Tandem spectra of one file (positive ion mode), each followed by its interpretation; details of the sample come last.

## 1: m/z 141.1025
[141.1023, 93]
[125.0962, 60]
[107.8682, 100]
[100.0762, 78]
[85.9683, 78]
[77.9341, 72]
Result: Best ion formula, uncertain: C7H13N2O+. Much of the strong signal is not assigned to this ion. RT = 4.0 min

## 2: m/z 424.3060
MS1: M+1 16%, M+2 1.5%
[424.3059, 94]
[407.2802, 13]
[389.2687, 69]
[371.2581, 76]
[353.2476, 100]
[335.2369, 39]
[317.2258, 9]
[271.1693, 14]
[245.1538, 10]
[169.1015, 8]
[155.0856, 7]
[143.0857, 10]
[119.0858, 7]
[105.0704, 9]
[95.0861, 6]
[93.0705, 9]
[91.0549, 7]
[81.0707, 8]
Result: [M+NH4]+ of C24H38O5; best candidate, uncertain: 3-alpha-7-beta-12-keto, CC(CCC(=O)O)C1CCC2C3C(O)CC4CC(O)CCC4(C)C3CC(=O)C12C. Likely class: Steroids and steroid derivatives. Confidence 0.52. RT = 3.4 min.
Assigned peaks: m/z 81.0707 C6H9+ | m/z 91.0549 C7H7+ | m/z 93.0705 C7H9+ | m/z 95.0861 C7H11+ | m/z 105.0704 C8H9+ | m/z 119.0858 C9H11+ | m/z 143.0857 C11H11+ | m/z 155.0856 C12H11+ | m/z 169.1015 C13H13+ | m/z 335.2369 C24H31O+ (H11NO4 lost) | m/z 353.2476 C24H33O2+ (H9NO3 lost) | m/z 371.2581 C24H35O3+ (2 H2O + NH3 lost) | m/z 389.2687 C24H37O4+ (H2O + NH3 lost) | m/z 407.2802 C24H39O5+ (NH3 lost) | m/z 424.3059 precursor
Candidates for C24H38O5 [M+NH4]+, with the chance of each: 3-alpha-7-beta-12-keto, CC(CCC(=O)O)C1CCC2C3C(O)CC4CC(O)CCC4(C)C3CC(=O)C12C 52% | CC(CCC(=O)O)C1CCC2C3CC(O)C4CC(O)CCC4(C)C3CC(=O)C12C 4% | not listed 44%

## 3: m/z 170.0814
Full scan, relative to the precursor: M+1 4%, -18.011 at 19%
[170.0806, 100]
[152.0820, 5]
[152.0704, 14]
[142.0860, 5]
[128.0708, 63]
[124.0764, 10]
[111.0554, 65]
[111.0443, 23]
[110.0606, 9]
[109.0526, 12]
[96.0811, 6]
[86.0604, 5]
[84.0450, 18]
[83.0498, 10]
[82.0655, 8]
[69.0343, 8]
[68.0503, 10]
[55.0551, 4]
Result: Ion formula C8H12NO3+; adduct and structure open. A better scan would help confirm this. Confidence 0.97. RT = 5.9 min.
Assigned peaks: m/z 55.0551 C4H7+ | m/z 68.0503 C4H6N+ | m/z 69.0343 C4H5O+ | m/z 82.0655 C5H8N+ (C3H4O3 lost) | m/z 83.0498 C5H7O+ (C3H5NO2 lost) | m/z 84.0450 C4H6NO+ (C4H6O2 lost) | m/z 86.0604 C4H8NO+ (C4H4O2 lost) | m/z 96.0811 C6H10N+ (C2H2O3 lost) | m/z 109.0526 C6H7NO+• | m/z 110.0606 C6H8NO+ (C2H4O2 lost) | m/z 111.0443 C6H7O2+ (C2H5NO lost) | m/z 124.0764 C7H10NO+ (CH2O2 lost) | m/z 128.0708 C6H10NO2+ (C2H2O lost) | m/z 142.0860 C7H12NO2+ (CO lost) | m/z 152.0704 C8H10NO2+ (H2O lost) | m/z 170.0806 precursor

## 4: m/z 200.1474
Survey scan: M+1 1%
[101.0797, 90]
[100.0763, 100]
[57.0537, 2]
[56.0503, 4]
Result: Ion formula C10H19N2O2+; adduct and structure open. What was isolated is the M+1 isotope of that ion. Confidence 0.97. RT = 4.1 min

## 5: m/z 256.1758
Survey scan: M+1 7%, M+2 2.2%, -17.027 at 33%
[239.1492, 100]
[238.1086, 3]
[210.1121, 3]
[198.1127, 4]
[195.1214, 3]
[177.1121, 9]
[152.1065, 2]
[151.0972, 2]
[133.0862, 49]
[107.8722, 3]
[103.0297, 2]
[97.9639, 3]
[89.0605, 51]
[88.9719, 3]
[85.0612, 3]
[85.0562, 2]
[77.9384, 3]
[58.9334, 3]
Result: Likely pentaethylene glycol, OCCOCCOCCOCCOCCO (C10H22O6, [M+NH4]+). Likely class: Organooxygen compounds. Confidence 0.89. RT = 3.6 min.
Assigned peaks: m/z 89.0605 C4H9O2+ from *CCOCCO | m/z 133.0862 C6H13O3+ from *CCOCCOCCO | m/z 177.1121 C8H17O4+ from *CCOCCOCCOCCO | m/z 239.1492 C10H23O6+ (NH3 lost)
Candidates for C10H22O6 [M+NH4]+, with the chance of each: pentaethylene glycol, OCCOCCOCCOCCOCCO 89% | not listed 11%

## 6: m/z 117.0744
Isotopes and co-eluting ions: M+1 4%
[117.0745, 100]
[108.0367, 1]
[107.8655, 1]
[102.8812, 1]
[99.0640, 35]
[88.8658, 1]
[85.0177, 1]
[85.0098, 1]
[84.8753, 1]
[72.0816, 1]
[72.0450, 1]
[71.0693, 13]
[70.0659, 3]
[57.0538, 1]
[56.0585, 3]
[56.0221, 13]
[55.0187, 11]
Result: Best ion formula, uncertain: C5H10NO2+. What was isolated is the M+1 isotope of that ion. RT = 5.7 min

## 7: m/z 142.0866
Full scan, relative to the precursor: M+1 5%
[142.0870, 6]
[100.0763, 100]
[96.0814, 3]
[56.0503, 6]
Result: Ion C7H12NO2+, likely [M+H]+ of C7H11NO2; structure open. Confidence 0.82. RT = 5.8 min.
Assigned peaks: m/z 56.0503 C3H6N+ (C4H6O2 lost) | m/z 100.0763 C5H10NO+ (C2H2O lost) | m/z 142.0870 precursor

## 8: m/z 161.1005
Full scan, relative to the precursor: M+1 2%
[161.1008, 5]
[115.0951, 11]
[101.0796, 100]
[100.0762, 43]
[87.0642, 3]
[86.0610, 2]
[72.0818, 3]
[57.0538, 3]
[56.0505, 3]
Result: Ion formula C7H14NO3+; adduct and structure open. What was isolated is the M+1 isotope of that ion. RT = 5.7 min

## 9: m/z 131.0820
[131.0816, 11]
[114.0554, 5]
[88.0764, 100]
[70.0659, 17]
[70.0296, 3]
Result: Likely morpholine-4-carboxamide, NC(=O)N1CCOCC1 (C5H10N2O2, [M+H]+). Confidence 0.72. RT = 4.4 min.
Assigned peaks: m/z 70.0659 C4H8N+ (CH3NO2 lost) | m/z 88.0764 C4H10NO+ (HNCO lost) | m/z 114.0554 C5H8NO2+ (NH3 lost) | m/z 131.0816 precursor
Candidates for C5H10N2O2 [M+H]+, with the chance of each: morpholine-4-carboxamide, NC(=O)N1CCOCC1 72% | not listed 28%

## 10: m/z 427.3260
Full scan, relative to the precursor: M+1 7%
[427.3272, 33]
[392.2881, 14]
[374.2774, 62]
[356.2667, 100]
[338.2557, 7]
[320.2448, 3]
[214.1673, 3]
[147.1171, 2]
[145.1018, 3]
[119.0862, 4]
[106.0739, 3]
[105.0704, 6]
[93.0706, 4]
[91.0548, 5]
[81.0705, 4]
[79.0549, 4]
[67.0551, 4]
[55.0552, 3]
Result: Ion formula C24H44NO5+; adduct and structure open. What was isolated is the M+1 isotope of that ion. RT = 3.6 min

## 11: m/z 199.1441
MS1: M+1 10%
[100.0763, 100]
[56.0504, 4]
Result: Ion formula C10H19N2O2+; adduct and structure open. Confidence 0.99. RT = 4.1 min.
Assigned peaks: m/z 56.0504 C3H6N+ | m/z 100.0763 C5H10NO+ (C5H9NO lost)

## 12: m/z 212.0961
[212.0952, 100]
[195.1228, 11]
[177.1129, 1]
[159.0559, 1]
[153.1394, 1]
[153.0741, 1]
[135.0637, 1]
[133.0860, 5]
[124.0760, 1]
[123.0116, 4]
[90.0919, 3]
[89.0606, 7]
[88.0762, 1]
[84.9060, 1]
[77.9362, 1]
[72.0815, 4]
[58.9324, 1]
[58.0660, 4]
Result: Fragments with one fitting formula: 90.0919 C4H12NO+, 89.0606 C4H9O2+, 88.0762 C4H10NO+, 72.0815 C4H10N+, 58.0660 C3H8N+. Often a marker: 89.0606 (polyethylene glycol unit); isomers are possible. The spectrum may be mixed. RT = 4.0 min

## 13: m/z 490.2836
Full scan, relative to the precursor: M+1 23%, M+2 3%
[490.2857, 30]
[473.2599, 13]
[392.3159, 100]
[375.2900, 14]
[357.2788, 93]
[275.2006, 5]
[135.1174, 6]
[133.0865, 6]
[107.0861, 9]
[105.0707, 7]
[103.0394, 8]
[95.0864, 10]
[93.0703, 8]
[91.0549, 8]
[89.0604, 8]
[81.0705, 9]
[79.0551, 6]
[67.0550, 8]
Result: Fragments with one fitting formula: 135.1174 C10H15+, 133.0865 C6H13O3+, 107.0861 C8H11+, 105.0707 C8H9+, 103.0394 C4H7O3+, 95.0864 C7H11+, 93.0703 C7H9+, 91.0549 C7H7+, 89.0604 C4H9O2+, 81.0705 C6H9+, 79.0551 C6H7+, 67.0550 C5H7+. RT = 3.5 min

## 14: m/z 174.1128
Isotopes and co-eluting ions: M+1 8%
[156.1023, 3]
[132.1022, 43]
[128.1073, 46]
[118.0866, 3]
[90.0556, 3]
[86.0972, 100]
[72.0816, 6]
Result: [M+H]+ of C8H15NO3; a weak lead is N-acetyl-l-leucine, CC(=O)NC(CC(C)C)C(=O)O or something close to it. Likely class: Carboxylic acids and derivatives. Confidence 0.63. RT = 3.6 min.
Assigned peaks: m/z 72.0816 C4H10N+ | m/z 86.0972 C5H12N+ (C3H4O3 lost) | m/z 128.1073 C7H14NO+ (CH2O2 lost) | m/z 132.1022 C6H14NO2+ (C2H2O lost)
Candidates for C8H15NO3 [M+H]+, with the chance of each: N-acetyl-l-leucine, CC(=O)NC(CC(C)C)C(=O)O 63% | N-Acetyl-allo-isoleucine, CCC(C)C(NC(C)=O)C(=O)O 6% | N-acetyl-d-norleucine, CCCCC(NC(C)=O)C(=O)O 6% | not listed 25%

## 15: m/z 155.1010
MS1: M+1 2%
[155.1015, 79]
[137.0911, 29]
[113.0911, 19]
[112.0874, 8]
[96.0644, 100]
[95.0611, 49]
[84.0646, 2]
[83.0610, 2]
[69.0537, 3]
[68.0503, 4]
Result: Ion formula C7H12N3O+; adduct and structure open. What was isolated is the M+1 isotope of that ion. RT = 4.6 min

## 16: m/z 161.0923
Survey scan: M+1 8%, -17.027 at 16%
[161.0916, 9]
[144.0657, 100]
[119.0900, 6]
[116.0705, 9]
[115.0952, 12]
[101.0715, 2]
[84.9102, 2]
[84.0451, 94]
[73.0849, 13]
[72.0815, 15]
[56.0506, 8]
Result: [M+H]+ of C6H12N2O3; best candidate, uncertain: Methyl 2,5-diamino-5-oxopentanoate, COC(=O)C(N)CCC(N)=O. Likely class: Carboxylic acids and derivatives. Confidence 0.62. RT = 5.0 min.
Assigned peaks: m/z 56.0506 C3H6N+ | m/z 72.0815 C4H10N+ (C2H3NO3 lost) | m/z 84.0451 C4H6NO+ (C2H7NO2 lost) | m/z 116.0705 C5H10NO2+ (CH3NO lost) | m/z 144.0657 C6H10NO3+ (NH3 lost) | m/z 161.0916 precursor
Candidates for C6H12N2O3 [M+H]+, with the chance of each: Methyl 2,5-diamino-5-oxopentanoate, COC(=O)C(N)CCC(N)=O 62% | not listed 38%

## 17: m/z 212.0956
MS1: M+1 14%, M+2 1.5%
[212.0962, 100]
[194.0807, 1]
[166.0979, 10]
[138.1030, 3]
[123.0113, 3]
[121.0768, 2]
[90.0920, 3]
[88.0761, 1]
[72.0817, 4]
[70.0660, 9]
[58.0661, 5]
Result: Ion formula C7H18NO4S+; adduct and structure open. Likely class: Organic sulfonic acids and derivatives. A better scan would help confirm this. Confidence 0.93. RT = 4.5 min.
Assigned peaks: m/z 58.0661 C3H8N+ | m/z 70.0660 C4H8N+ | m/z 72.0817 C4H10N+ | m/z 88.0761 C4H10NO+ | m/z 90.0920 C4H12NO+ | m/z 123.0113 C3H7O3S+ (C4H11NO lost) | m/z 212.0962 precursor
Candidates for C7H17NO4S [M+H]+, with the chance of each: C[N+](C)(CCO)CCCS(=O)(=O)[O-] 36% | not listed 64%

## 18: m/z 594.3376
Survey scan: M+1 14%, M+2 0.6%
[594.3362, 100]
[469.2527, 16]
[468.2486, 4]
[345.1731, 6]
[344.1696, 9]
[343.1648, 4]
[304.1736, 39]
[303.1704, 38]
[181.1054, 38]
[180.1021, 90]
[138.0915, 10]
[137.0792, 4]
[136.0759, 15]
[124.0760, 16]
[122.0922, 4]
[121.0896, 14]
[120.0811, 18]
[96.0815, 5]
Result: Best ion formula, uncertain: C33H45N4O6+. What was isolated is the M+1 isotope of that ion. Confidence 0.73. RT = 3.4 min

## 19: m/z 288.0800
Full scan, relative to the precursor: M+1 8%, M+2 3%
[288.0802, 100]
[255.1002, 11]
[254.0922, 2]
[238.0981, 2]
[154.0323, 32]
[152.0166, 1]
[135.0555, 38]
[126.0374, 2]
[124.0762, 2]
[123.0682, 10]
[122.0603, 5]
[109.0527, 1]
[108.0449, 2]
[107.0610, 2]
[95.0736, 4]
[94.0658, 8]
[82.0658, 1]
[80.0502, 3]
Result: [M+H]+ of C14H13N3O2S; a weak lead is Cc1c(CSc2nc3ccc(O)cc3[nH]2)[nH]ccc1=O or something close to it. Likely class: Benzimidazoles. Confidence 0.51. RT = 5.8 min.
Assigned peaks: m/z 80.0502 C5H6N+ | m/z 94.0658 C6H8N+ | m/z 107.0610 C6H7N2+ | m/z 108.0449 C6H6NO+ | m/z 122.0603 C7H8NO+ | m/z 123.0682 C7H9NO+• | m/z 124.0762 C7H10NO+ | m/z 126.0374 C6H8NS+ | m/z 135.0555 C7H7N2O+ | m/z 154.0323 C7H8NOS+ | m/z 238.0981 C14H12N3O+ (H2OS lost) | m/z 254.0922 C14H12N3O2+ (H2S lost) | m/z 255.1002 C14H13N3O2+• | m/z 288.0802 precursor
Candidates for C14H13N3O2S [M+H]+, with the chance of each: Cc1c(CSc2nc3ccc(O)cc3[nH]2)[nH]ccc1=O 24% | Cc1c(O)ccnc1CSc1nc2c(O)cccc2[nH]1 (in silico) 7% | not listed 69%

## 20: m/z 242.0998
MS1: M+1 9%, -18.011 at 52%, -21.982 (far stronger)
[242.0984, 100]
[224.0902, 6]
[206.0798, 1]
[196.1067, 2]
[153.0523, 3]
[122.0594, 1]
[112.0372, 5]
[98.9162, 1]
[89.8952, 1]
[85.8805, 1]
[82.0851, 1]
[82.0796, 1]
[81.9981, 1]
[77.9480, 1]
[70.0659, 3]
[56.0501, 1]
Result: Mass differences fit H2O to 224.0902. Tentative formulas, best first: C9H17NNaO5+ 0.89. Top candidate: [M+Na]+ of C9H17NO5. Under C9H17NNaO5+: assigned ions: 224.0902 C9H15NNaO4+, 153.0523 C6H10NaO3+, 122.0594 C7H8NO+, 112.0372 C3H7NNaO2+, 70.0659 C4H8N+, 56.0501 C3H6N+. RT = 6.0 min

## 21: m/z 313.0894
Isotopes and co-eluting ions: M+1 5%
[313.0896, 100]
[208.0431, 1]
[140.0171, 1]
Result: Ion formula C12H18NaO8+; adduct and structure open. This ion alone may not settle the call. RT = 5.4 min

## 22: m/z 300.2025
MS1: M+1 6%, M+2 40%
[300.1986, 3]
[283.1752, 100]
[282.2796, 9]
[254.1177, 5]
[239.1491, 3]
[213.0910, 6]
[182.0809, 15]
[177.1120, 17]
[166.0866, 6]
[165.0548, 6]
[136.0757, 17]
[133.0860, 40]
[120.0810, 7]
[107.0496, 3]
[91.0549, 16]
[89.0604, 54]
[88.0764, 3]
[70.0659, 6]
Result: [M+NH4]+ of C12H26O7; best candidate, uncertain: Hexaethylene glycol, OCCOCCOCCOCCOCCOCCO. Confidence 0.58. RT = 3.6 min.
Assigned peaks: m/z 89.0604 C4H9O2+ | m/z 91.0549 C7H7+ | m/z 133.0860 C6H13O3+ | m/z 283.1752 C12H27O7+ (NH3 lost)
Candidates for C12H26O7 [M+NH4]+, with the chance of each: Hexaethylene glycol, OCCOCCOCCOCCOCCOCCO 58% | not listed 42%

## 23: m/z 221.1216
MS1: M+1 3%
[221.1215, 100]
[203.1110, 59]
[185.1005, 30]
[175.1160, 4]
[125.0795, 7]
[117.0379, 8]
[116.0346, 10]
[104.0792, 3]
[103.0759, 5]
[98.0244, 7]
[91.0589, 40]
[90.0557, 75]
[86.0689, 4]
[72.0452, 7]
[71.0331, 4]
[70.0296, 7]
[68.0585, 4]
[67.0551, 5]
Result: Ion formula C9H18NO5+; adduct and structure open. What was isolated is the M+1 isotope of that ion. RT = 6.4 min

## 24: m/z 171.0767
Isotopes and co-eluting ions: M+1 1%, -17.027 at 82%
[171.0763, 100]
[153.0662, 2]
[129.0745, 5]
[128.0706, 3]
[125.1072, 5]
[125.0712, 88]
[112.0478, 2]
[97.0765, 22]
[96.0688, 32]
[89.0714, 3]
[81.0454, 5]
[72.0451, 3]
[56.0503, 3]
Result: [M+H]+ of C7H10N2O3; best candidate, uncertain: 1-methyl-5-imidazolelactic acid, Cn1cncc1CC(O)C(=O)O. Likely class: Azoles. Confidence 0.55. RT = 6.1 min.
Assigned peaks: m/z 81.0454 C4H5N2+ (C3H6O3 lost) | m/z 97.0765 C5H9N2+ (C2H2O3 lost) | m/z 125.0712 C6H9N2O+ (CH2O2 lost) | m/z 171.0763 precursor
Candidates for C7H10N2O3 [M+H]+, with the chance of each: 1-methyl-5-imidazolelactic acid, Cn1cncc1CC(O)C(=O)O 55% | 2-hydroxy-3-(1-methylimidazol-4-yl)propanoic acid, Cn1cnc(CC(O)C(=O)O)c1 7% | not listed 38%

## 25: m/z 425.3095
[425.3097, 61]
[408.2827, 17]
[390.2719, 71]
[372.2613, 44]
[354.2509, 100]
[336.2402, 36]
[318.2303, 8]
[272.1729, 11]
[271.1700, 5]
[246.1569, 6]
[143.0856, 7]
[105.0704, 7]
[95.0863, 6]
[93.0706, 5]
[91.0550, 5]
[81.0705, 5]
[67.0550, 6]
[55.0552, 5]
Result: Ion formula C24H42NO5+; adduct and structure open. What was isolated is the M+1 isotope of that ion. RT = 3.5 min

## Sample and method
Species: Homo sapiens
Mass spectrometer: Thermo Q Exactive HF hybrid Orbitrap
Study design: Global polar stool metabolomics in children at high risk of peanut allergy, comparing those who developed peanut allergy with those who stayed tolerant. Stool was sampled in infancy and again in mid-childhood from the same children.
Preparation in this study: Stool polar metabolite extraction at 10 mg/mL; HILIC (SeQuant ZIC-pHILIC) LC-MS/MS on Thermo Q Exactive HF with data-dependent acquisition.
Time: infancy
Clinical group: peanut allergic
Material: feces
Sample: allergic infant: Allergic infant
Study: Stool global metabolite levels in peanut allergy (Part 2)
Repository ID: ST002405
